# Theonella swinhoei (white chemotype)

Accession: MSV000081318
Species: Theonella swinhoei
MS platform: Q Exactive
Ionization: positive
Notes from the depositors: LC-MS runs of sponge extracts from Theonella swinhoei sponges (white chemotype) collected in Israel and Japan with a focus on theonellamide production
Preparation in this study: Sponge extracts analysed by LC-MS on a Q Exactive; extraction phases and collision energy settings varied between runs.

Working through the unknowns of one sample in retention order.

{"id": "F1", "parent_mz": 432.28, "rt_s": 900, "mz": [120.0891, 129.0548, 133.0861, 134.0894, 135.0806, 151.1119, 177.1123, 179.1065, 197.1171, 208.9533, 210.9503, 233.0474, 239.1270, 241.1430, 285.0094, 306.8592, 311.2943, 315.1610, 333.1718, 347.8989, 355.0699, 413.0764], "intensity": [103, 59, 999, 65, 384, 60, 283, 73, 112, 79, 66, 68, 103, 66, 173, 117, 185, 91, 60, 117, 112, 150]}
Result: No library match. No formula scored well. By mass alone: 133.0861 C6H13O3+, 129.0548 C6H9O3+. Possible markers: 133.0861 (polyethylene glycol unit).

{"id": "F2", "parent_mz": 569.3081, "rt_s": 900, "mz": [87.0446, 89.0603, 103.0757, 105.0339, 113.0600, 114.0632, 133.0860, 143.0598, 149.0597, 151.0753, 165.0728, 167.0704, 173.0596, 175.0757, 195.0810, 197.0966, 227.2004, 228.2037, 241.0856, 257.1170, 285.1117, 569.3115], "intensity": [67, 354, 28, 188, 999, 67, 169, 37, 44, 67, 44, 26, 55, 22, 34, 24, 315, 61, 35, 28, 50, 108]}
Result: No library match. No formula scored well. By mass alone: 113.0600 C6H9O2+, 89.0603 C4H9O2+, 87.0446 C4H7O2+. Possible markers: 89.0603 (polyethylene glycol unit).

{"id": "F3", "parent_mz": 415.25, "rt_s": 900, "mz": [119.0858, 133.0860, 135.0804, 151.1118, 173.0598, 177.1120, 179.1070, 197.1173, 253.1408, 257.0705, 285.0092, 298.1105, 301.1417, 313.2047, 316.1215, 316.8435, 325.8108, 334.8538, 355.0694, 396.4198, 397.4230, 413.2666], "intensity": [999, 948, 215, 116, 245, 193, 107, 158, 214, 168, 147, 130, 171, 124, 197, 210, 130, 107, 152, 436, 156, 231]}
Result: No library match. No formula scored well. By mass alone: 119.0858 C9H11+.
